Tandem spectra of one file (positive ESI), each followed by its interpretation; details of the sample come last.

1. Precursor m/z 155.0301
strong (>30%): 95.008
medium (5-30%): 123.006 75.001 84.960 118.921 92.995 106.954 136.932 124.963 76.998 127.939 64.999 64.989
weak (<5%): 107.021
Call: Reads as inorganic or metal-containing ion. This scan alone may not settle the call. Confidence 0.69. RT = 268 s

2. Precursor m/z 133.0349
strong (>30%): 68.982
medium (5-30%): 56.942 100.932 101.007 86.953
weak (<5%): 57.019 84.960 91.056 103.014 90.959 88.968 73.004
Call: Reads as magnesium adduct ion (MgC3H9O4+). Confidence 0.74. RT = 255 s

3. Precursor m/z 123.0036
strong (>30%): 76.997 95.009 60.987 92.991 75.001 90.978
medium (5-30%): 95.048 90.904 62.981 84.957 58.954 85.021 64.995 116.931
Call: Losses from the precursor: CO to 95.009, CH4O to 90.978, CH2O2 to 76.997, CH4S to 75.001. RT = 252 s

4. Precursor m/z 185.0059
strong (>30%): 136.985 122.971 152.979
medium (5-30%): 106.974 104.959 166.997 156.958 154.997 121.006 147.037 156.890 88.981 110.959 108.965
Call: Reads as inorganic or metal-containing ion. Confidence 0.80. RT = 287 s

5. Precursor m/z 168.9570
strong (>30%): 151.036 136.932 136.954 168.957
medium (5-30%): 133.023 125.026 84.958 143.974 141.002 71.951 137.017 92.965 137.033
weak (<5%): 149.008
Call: Reads as inorganic or metal-containing ion. This scan alone may not settle the call. Confidence 0.78. RT = 291 s

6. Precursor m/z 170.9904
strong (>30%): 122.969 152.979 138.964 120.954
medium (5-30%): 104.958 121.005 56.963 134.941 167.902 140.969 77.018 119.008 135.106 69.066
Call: Reads as inorganic or metal-containing ion. Confidence 0.80. RT = 284 s

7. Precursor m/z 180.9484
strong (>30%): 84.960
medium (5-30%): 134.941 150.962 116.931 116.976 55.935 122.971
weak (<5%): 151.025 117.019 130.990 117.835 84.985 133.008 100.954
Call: Reads as inorganic or metal-containing ion. Confidence 0.80. RT = 305 s

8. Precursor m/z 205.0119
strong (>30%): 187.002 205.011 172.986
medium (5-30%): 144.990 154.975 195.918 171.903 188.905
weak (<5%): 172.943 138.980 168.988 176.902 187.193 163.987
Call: Reads as inorganic or metal-containing ion. This scan alone may not settle the call. Confidence 0.72. RT = 302 s

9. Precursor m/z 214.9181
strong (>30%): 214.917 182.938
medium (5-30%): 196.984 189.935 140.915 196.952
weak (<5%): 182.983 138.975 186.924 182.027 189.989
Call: Reads as inorganic or metal-containing ion. Confidence 0.80. RT = 286 s

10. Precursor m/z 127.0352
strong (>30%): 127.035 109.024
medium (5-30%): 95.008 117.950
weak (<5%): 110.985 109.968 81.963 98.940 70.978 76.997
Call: Reads as magnesium adduct ion (MgC3H7N2O2+). This scan alone may not settle the call. Confidence 0.64. RT = 294 s

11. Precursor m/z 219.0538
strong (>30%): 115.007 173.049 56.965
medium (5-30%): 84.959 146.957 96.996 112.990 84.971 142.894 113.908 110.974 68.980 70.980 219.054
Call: Reads as calcium adduct ion (CaC7H15O5+). Confidence 0.86. RT = 287 s

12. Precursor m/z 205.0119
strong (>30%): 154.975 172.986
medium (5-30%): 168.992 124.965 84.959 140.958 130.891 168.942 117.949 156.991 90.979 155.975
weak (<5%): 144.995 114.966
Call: Reads as inorganic or metal-containing ion. Confidence 0.80. RT = 271 s

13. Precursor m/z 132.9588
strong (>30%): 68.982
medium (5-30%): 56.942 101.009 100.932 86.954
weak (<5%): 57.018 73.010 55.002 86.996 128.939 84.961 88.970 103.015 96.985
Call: Reads as inorganic or metal-containing ion. Confidence 0.80. RT = 278 s

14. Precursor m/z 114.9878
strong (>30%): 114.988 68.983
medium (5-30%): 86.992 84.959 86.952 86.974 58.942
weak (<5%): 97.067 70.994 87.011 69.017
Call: Reads as inorganic or metal-containing ion. Confidence 0.80. RT = 275 s

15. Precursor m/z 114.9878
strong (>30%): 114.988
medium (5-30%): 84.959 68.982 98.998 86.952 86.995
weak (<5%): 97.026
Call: Reads as inorganic or metal-containing ion. Confidence 0.80. RT = 306 s

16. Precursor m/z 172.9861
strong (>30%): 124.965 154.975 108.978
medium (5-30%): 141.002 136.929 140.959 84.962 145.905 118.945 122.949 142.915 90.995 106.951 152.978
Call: Reads as inorganic or metal-containing ion. Confidence 0.80. RT = 279 s

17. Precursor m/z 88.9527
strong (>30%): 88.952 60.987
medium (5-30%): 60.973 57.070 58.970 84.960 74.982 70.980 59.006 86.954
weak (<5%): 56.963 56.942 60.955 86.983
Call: Reads as inorganic or metal-containing ion. Confidence 0.80. RT = 258 s

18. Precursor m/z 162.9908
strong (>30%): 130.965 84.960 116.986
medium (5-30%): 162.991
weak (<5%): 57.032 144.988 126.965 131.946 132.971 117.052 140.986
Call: Reads as inorganic or metal-containing ion. Confidence 0.80. RT = 257 s

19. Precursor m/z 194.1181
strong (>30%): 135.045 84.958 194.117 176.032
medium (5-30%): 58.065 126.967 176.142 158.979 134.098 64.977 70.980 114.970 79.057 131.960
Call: Ion C11H16NO2+, likely [M+H]+ of C11H15NO2; structure open. Much of the strong signal is not assigned to this ion. RT = 256 s

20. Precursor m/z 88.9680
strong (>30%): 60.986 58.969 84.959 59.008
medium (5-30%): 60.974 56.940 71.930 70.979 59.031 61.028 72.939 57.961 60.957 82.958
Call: Reads as inorganic or metal-containing ion. Confidence 0.80. RT = 275 s

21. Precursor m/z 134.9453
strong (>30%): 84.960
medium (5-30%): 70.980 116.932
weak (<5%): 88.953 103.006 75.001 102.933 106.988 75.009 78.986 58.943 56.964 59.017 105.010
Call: Reads as inorganic or metal-containing ion. Confidence 0.80. RT = 298 s

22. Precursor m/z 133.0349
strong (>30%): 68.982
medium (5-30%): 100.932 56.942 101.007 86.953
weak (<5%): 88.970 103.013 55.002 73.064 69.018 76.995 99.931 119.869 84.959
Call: Reads as magnesium adduct ion (MgC3H9O4+). Confidence 0.74. RT = 286 s

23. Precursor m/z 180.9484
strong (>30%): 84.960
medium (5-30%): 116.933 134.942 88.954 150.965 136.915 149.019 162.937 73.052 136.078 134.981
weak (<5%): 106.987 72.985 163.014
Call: Reads as inorganic or metal-containing ion. Confidence 0.80. RT = 275 s

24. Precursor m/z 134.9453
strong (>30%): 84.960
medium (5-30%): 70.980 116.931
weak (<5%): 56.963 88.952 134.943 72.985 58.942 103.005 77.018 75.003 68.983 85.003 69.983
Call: Reads as inorganic or metal-containing ion. Confidence 0.80. RT = 267 s

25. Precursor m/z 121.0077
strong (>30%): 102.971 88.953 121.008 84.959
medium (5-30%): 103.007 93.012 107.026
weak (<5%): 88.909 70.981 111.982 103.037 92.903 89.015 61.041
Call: Reads as inorganic or metal-containing ion. Confidence 0.80. RT = 278 s

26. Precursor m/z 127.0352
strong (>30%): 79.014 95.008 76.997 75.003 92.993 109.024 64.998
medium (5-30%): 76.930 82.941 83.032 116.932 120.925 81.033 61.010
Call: Reads as magnesium adduct ion (MgC3H7N2O2+). Confidence 0.71. RT = 264 s

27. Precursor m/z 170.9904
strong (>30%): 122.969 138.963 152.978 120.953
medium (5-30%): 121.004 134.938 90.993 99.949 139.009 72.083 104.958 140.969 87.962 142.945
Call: Reads as inorganic or metal-containing ion. Confidence 0.80. RT = 254 s

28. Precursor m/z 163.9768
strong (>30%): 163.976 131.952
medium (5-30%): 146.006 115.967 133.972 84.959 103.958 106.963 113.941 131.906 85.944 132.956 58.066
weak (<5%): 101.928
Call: Reads as inorganic or metal-containing ion. This scan alone may not settle the call. Confidence 0.78. RT = 296 s

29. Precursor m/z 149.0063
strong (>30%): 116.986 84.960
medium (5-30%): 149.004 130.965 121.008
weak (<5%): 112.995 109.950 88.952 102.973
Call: Reads as inorganic or metal-containing ion. Confidence 0.80. RT = 272 s

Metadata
Acquired on: 6545 Q-TOF LC/MS
Run type: blank
Title: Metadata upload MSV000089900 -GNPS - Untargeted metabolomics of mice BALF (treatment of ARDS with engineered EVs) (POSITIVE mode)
